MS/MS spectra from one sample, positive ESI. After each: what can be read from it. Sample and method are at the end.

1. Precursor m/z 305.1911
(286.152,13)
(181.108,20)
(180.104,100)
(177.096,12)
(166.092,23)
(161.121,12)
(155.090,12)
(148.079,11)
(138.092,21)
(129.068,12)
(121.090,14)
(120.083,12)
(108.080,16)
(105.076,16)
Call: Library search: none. No confident formula. Retention 5.2 min.

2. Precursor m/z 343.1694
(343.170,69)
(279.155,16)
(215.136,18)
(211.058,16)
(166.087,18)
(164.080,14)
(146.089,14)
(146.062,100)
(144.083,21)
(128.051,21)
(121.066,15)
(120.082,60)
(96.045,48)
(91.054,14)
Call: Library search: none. No confident formula. Precursor loses CH2O2 + H2O to 279.155. By mass alone: 96.045 C5H6NO+, 91.054 C7H7+. Retention 4.5 min.

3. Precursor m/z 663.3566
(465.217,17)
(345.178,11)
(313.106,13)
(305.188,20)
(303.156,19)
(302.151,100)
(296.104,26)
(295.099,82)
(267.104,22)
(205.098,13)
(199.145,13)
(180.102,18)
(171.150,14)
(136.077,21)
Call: [M+H]+ of C35H46N6O7; a weak lead is Tynorphin, CC(C)C(N)C(=O)NC(C(=O)NC(Cc1ccc(O)cc1)C(=O)N1CCCC1C(=O)NC(Cc1c[nH]c2ccccc12)C(=O)O)C(C)C or something close to it. Confidence 0.51. Retention 4.7 min.
Chance of each structure for C35H46N6O7 [M+H]+: 0.35 Tynorphin, CC(C)C(N)C(=O)NC(C(=O)NC(Cc1ccc(O)cc1)C(=O)N1CCCC1C(=O)NC(Cc1c[nH]c2ccccc12)C(=O)O)C(C)C; 0.65 none of these
Peak formulas, by exact mass: m/z 180.102 C10H14NO2+; m/z 199.145 C10H19N2O2+; m/z 205.098 C11H13N2O2+; m/z 267.104 C6H15N6O6+

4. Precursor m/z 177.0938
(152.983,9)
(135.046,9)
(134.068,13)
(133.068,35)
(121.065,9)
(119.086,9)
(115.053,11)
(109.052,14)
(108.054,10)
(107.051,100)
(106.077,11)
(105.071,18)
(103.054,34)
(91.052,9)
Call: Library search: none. No confident formula. Retention 5.0 min.

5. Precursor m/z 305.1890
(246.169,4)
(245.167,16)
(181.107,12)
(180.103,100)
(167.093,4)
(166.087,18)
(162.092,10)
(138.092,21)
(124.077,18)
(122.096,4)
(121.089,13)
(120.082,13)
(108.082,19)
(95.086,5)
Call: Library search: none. No confident formula. Precursor loses C2H4O2 to 245.167. By mass alone: 138.092 C8H12NO+, 108.082 C7H10N+. Retention 4.7 min.

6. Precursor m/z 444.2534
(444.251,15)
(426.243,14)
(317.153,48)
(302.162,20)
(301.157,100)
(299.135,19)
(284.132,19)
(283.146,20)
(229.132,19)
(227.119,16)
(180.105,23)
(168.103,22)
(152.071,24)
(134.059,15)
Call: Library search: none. No confident formula. Precursor loses H2O to 426.243. By mass alone: 152.071 C8H10NO2+. Retention 4.6 min.

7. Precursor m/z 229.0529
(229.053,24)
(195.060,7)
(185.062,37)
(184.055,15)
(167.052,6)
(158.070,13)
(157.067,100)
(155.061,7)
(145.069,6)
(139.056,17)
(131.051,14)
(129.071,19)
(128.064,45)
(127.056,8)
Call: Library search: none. Ranked ion formulas (unconfirmed): C10H13O4S+ (72% of fragment height). Top candidate: [M+H]+ of C10H12O4S. If C10H13O4S+: peaks explained: 185.062 C9H13O2S+, 167.052 C9H11OS+, 157.067 C8H13OS+, 145.069 C7H13OS+, 139.056 C8H11S+, 131.051 C6H11OS+, 129.071 C10H9+, 127.056 C7H11S+. Precursor loses CO2 to 185.062. Retention 5.1 min.

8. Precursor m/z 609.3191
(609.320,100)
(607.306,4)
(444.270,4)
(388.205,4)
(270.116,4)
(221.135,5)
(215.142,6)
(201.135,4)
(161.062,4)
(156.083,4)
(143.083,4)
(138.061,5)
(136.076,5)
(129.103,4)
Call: Ion formula probably C26H46N6NaO9+. This ion alone may not settle the call. Confidence 0.54. Retention 3.9 min.
Peak formulas, by exact mass: m/z 129.103 C6H13N2O+; m/z 136.076 C8H10NO+; m/z 215.142 C15H19O+; m/z 609.320 C26H46N6NaO9+ precursor

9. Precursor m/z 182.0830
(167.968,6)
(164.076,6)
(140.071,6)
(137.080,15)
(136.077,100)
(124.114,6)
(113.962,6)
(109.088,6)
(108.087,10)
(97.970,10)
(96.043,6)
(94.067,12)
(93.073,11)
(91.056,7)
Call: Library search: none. No confident formula. Precursor loses CH2O2 to 136.077. By mass alone: 140.071 C7H10NO2+, 136.077 C8H10NO+. Retention 4.3 min.

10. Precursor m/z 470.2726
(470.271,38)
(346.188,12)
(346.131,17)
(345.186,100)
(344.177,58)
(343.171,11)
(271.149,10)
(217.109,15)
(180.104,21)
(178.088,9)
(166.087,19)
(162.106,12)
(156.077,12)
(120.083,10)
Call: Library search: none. Ranked ion formulas (unconfirmed): C28H40NO3S+ (87% of fragment height). Retention 5.0 min.

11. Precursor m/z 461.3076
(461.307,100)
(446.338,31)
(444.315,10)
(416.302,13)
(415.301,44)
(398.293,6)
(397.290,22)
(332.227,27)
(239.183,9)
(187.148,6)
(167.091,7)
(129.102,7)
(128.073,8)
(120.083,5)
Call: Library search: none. No confident formula. Precursor loses CH2O2 to 415.301, CH2O2 + H2O to 397.290. Retention 4.0 min.

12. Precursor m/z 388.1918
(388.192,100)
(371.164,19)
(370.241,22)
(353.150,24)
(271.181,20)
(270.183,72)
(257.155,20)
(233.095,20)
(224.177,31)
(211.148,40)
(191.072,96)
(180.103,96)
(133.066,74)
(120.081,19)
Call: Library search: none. Ranked ion formulas (unconfirmed): C17H30N3O5S+ (88% of fragment height). Precursor loses NH3 to 371.164. By mass alone: 120.081 C8H10N+. Retention 4.6 min.

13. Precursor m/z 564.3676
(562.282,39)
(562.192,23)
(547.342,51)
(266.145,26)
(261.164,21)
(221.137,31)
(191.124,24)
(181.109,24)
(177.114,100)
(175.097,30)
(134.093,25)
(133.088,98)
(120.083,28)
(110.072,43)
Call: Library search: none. Ranked ion formulas (unconfirmed): C27H54N3O7S+ (82% of fragment height). Precursor loses NH3 to 547.342. Retention 3.9 min.

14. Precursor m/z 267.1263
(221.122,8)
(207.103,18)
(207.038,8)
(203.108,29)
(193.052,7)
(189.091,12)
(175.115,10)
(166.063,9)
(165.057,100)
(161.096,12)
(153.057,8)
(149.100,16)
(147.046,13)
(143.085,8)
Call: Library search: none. Ranked ion formulas (unconfirmed): C11H23O5S+ (79% of fragment height). Top candidate: [M+H]+ of C11H22O5S. If C11H23O5S+: peaks explained: 221.122 C10H21O3S+, 207.103 C9H19O3S+, 203.108 C10H19O2S+, 193.052 C7H13O4S+, 175.115 C9H19OS+, 165.057 C6H13O3S+, 161.096 C11H13O+, 153.057 C5H13O3S+, 149.100 C7H17OS+, 147.046 C6H11O2S+, 143.085 C11H11+. Precursor loses CH2O2 + H2O to 203.108. Retention 5.0 min.

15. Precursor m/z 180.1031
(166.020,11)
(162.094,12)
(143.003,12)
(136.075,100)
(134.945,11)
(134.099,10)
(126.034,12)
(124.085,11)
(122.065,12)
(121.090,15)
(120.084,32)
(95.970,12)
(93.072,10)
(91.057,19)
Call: Composition C10H14NO2+; not identified further. This scan alone may not settle the call. Some main peaks are unassigned, so the spectrum may be mixed. Retention 4.7 min.

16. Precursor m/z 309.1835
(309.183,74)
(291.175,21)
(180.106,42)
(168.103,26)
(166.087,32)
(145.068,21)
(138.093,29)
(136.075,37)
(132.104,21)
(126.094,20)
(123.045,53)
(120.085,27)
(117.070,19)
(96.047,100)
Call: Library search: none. No confident formula. By mass alone: 123.045 C7H7O2+, 117.070 C9H9+. Retention 4.2 min.

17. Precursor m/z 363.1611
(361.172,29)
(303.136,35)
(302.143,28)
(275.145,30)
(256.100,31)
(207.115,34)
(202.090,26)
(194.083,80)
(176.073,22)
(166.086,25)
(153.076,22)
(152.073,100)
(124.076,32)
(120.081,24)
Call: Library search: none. No confident formula. By mass alone: 124.076 C7H10NO+, 120.081 C8H10N+. Retention 3.9 min.

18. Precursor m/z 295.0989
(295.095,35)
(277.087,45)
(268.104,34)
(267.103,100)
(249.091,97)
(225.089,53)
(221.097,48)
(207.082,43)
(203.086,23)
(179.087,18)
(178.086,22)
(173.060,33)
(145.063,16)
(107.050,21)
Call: Ion formula probably C18H15O4+. This scan alone may not settle the call. Confidence 0.82. Retention 4.7 min.
Chance of each structure for C18H14O4 [M+H]+: 0.10 HMTQ, C=C1c2ccc3c(c2CCC1O)C(=O)C(=O)c1c(C)coc1-3; 0.90 none of these
Peak formulas, by exact mass: m/z 107.050 C7H7O+; m/z 145.063 C10H9O+; m/z 173.060 C11H9O2+; m/z 203.086 C16H11+; m/z 221.097 C16H13O+; m/z 225.089 C15H13O2+; m/z 249.091 C17H13O2+; m/z 267.103 C17H15O3+; m/z 277.087 C18H13O3+; m/z 295.095 C18H15O4+ precursor

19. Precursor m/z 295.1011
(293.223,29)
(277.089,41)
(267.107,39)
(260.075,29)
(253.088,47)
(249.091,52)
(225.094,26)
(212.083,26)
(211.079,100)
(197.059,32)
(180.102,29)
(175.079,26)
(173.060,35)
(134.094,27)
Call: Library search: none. No confident formula. Precursor loses H2O to 277.089, CO to 267.107. Retention 4.4 min.

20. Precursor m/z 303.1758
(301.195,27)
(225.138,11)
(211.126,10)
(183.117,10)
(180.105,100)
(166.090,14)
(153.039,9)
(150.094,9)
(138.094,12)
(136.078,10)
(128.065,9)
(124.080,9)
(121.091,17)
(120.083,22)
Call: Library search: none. No confident formula. Retention 5.1 min.

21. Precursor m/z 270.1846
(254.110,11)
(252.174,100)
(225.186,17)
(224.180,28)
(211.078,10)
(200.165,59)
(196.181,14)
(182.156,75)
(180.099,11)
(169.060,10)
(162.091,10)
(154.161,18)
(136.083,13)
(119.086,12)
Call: Ion formula probably C18H24NO+. Some main peaks are unassigned, so the spectrum may be mixed. Retention 4.0 min.

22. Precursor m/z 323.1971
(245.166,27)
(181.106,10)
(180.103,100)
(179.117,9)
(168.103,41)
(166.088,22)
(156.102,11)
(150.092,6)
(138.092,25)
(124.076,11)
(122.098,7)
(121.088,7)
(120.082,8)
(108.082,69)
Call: Ion formula probably C17H27N2O4+. Confidence 0.64. Retention 4.6 min.
Peak formulas, by exact mass: m/z 108.082 C7H10N+; m/z 124.076 C7H10NO+; m/z 138.092 C8H12NO+; m/z 150.092 C9H12NO+; m/z 156.102 C8H14NO2+; m/z 168.103 C9H14NO2+; m/z 179.117 C10H15N2O+; m/z 245.166 C15H21N2O+

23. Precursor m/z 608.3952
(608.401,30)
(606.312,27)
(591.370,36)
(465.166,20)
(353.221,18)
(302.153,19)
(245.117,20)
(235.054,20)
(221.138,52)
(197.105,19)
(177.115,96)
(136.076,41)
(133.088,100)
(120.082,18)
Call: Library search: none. Ranked ion formulas (unconfirmed): C37H54NO6+ (71% of fragment height). Precursor loses NH3 to 591.370. By mass alone: 136.076 C8H10NO+. Retention 4.1 min.

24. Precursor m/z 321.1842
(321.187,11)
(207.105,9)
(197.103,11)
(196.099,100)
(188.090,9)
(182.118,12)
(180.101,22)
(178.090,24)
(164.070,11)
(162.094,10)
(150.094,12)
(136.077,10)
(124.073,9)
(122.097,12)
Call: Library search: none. Ranked ion formulas (unconfirmed): C14H29N2O4S+ (69% of fragment height). By mass alone: 122.097 C8H12N+. Retention 4.3 min.

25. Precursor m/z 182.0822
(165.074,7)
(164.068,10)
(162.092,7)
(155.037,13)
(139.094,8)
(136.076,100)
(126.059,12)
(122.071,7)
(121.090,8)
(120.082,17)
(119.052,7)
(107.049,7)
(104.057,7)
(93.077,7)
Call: Ion C9H12NO3+, likely [M+H]+ of C9H11NO3; structure open. Confidence 0.84. Retention 4.7 min.
Peak formulas, by exact mass: m/z 107.049 C7H7O+; m/z 136.076 C8H10NO+

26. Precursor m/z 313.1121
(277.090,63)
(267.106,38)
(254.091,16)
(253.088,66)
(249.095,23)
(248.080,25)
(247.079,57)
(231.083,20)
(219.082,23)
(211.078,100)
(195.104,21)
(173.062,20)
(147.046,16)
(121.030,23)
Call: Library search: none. No confident formula. Precursor loses 2 H2O to 277.090, CH2O2 to 267.106, CH2O2 + H2O to 249.095. Retention 4.4 min.

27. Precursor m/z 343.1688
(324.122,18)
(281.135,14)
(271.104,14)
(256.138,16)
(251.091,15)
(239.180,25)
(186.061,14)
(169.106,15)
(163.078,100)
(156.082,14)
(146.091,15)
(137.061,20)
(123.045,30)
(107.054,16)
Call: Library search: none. No confident formula. By mass alone: 146.091 C5H12N3O2+. Retention 5.1 min.

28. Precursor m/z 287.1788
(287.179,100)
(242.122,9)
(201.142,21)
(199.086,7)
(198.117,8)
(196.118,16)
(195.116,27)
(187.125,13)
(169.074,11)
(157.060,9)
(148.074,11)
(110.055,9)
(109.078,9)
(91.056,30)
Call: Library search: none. Ranked ion formulas (unconfirmed): C14H27N2O2S+ (41% of fragment height). Retention 4.0 min.

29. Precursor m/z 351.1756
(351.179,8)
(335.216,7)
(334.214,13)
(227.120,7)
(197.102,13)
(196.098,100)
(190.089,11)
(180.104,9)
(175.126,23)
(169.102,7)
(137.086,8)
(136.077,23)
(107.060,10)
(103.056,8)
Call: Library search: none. No confident formula. By mass alone: 169.102 C13H13+. Retention 4.3 min.

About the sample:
Organisms in the study include: Homo sapiens, Rattus norvegicus
MS platform: maXis
Preparation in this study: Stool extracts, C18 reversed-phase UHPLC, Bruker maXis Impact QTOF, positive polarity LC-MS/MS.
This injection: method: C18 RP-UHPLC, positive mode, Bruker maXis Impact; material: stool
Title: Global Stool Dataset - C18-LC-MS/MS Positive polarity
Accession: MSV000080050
